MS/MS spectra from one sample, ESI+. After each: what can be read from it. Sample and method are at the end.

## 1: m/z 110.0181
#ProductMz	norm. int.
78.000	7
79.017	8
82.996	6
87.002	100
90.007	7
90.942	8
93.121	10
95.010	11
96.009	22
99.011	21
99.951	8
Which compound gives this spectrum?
Likely magnesium adduct ion: MgC2H7O2Na+. Estimated probability 0.81. Observed at 293 s.

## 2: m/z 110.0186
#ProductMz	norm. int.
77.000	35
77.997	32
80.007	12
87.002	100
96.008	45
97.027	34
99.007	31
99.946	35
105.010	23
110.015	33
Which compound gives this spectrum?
Likely magnesium adduct ion: MgC2H7O2Na+. This scan alone may not settle the call. Estimated probability 0.80. Observed at 336 s.

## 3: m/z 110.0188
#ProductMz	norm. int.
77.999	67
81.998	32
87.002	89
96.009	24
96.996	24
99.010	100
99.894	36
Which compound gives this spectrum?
Likely magnesium adduct ion: MgC2H7O2Na+. This scan alone may not settle the call. Estimated probability 0.80. Observed at 306 s.

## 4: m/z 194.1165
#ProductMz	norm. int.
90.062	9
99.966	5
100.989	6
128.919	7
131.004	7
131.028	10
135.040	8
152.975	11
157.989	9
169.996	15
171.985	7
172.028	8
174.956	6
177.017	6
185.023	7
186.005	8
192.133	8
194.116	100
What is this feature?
Best ion formula, uncertain: C11H16NO2+. This scan alone may not settle the call. Observed at 303 s.

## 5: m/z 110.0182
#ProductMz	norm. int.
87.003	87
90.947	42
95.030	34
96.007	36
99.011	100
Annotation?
Likely magnesium adduct ion: MgC2H7O2Na+. This scan alone may not settle the call. Estimated probability 0.80. Observed at 323 s.

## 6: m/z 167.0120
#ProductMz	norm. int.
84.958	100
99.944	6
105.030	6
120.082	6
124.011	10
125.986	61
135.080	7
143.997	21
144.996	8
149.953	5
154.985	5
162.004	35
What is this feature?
Likely inorganic or metal-containing ion. This scan alone may not settle the call. Estimated probability 0.77. Observed at 308 s.

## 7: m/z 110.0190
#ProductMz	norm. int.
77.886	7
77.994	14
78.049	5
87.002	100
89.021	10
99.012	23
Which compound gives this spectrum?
Likely magnesium adduct ion: MgC2H7O2Na+. This scan alone may not settle the call. Estimated probability 0.79. Observed at 308 s.

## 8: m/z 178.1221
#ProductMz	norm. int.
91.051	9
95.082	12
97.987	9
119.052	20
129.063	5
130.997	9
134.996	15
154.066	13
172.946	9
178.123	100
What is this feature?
Best ion formula, uncertain: C11H16NO+. Observed at 324 s.

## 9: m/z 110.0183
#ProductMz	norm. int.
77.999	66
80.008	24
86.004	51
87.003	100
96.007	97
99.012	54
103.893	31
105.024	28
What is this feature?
Likely magnesium adduct ion: MgC2H7O2Na+. Estimated probability 0.81. Observed at 285 s.

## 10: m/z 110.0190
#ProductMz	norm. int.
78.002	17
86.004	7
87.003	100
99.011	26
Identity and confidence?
Likely magnesium adduct ion: MgC2H7O2Na+. This scan alone may not settle the call. Estimated probability 0.80. Observed at 307 s.

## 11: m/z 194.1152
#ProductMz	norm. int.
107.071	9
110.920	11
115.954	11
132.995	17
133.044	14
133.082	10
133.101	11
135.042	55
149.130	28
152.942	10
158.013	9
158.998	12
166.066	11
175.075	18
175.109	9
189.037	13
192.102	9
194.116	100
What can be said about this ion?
Mass differences fit C3H9N to 135.042. Observed at 289 s.

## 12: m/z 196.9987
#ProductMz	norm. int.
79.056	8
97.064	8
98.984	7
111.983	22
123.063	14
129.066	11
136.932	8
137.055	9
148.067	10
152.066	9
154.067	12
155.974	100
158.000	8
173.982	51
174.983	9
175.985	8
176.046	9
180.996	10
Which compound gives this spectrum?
Likely inorganic or metal-containing ion. This scan alone may not settle the call. Estimated probability 0.64. Observed at 288 s.

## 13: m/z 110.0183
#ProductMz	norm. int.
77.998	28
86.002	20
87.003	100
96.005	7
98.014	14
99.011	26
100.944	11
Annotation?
Likely magnesium adduct ion: MgC2H7O2Na+. Estimated probability 0.81. Observed at 327 s.

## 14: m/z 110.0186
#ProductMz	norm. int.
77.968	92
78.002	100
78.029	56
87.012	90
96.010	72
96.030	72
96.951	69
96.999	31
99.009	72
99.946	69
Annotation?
Likely magnesium adduct ion: MgC2H7O2Na+. This scan alone may not settle the call. Estimated probability 0.78. Observed at 300 s.

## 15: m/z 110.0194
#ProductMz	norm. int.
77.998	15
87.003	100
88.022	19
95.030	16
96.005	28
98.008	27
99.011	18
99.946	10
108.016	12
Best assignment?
Likely magnesium adduct ion: MgC2H7O2Na+. Estimated probability 0.81. Observed at 332 s.

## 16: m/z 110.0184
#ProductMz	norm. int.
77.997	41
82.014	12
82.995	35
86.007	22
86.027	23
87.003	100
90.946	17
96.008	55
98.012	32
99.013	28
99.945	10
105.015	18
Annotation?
Likely magnesium adduct ion: MgC2H7O2Na+. Estimated probability 0.81. Observed at 310 s.

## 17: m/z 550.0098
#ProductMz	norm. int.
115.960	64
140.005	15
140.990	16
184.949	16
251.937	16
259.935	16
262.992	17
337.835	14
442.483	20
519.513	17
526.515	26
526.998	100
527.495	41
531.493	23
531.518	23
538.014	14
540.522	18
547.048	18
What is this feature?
Not annotated. Observed at 291 s.

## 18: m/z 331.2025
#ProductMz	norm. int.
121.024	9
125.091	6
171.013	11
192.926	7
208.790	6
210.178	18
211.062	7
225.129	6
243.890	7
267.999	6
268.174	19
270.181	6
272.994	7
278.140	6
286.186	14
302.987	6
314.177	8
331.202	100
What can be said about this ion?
Best ion formula, uncertain: C16H31N2O3S+. This scan alone may not settle the call. Observed at 318 s.

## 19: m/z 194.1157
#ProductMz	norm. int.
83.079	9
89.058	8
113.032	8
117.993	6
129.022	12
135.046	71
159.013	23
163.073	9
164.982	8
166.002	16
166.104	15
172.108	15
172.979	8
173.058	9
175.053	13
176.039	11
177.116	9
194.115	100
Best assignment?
Mass differences fit CH5N to 163.073. Best ion formula, uncertain: C11H16NO2+. This scan alone may not settle the call. Some main peaks are unassigned, so the spectrum may be mixed. Observed at 314 s.

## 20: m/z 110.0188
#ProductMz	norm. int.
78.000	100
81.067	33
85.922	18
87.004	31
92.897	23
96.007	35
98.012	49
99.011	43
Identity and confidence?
Likely magnesium adduct ion: MgC2H7O2Na+. This scan alone may not settle the call. Estimated probability 0.80. Observed at 317 s.

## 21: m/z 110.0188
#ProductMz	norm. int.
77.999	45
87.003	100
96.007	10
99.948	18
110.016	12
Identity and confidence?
Likely magnesium adduct ion: MgC2H7O2Na+. This scan alone may not settle the call. Estimated probability 0.79. Observed at 322 s.

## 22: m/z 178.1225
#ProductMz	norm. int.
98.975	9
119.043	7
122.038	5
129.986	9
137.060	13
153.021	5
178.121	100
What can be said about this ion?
Best ion formula, uncertain: C11H16NO+. Observed at 323 s.

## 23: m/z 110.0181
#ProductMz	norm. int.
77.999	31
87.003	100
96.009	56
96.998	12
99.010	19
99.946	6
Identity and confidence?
Likely magnesium adduct ion: MgC2H7O2Na+. Estimated probability 0.81. Observed at 338 s.

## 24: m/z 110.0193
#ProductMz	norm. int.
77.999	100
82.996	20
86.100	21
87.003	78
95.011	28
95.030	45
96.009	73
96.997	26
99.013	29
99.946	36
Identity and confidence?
Likely magnesium adduct ion: MgC2H7O2Na+. This scan alone may not settle the call. Estimated probability 0.79. Observed at 318 s.

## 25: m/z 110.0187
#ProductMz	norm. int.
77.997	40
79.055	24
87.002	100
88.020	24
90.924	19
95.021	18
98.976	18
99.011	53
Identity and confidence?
Likely magnesium adduct ion: MgC2H7O2Na+. This scan alone may not settle the call. Estimated probability 0.79. Observed at 315 s.

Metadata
Sample origin: Mus musculus
MS platform: maXis
Sample metadata: health: autism spectrum disorder model
Project: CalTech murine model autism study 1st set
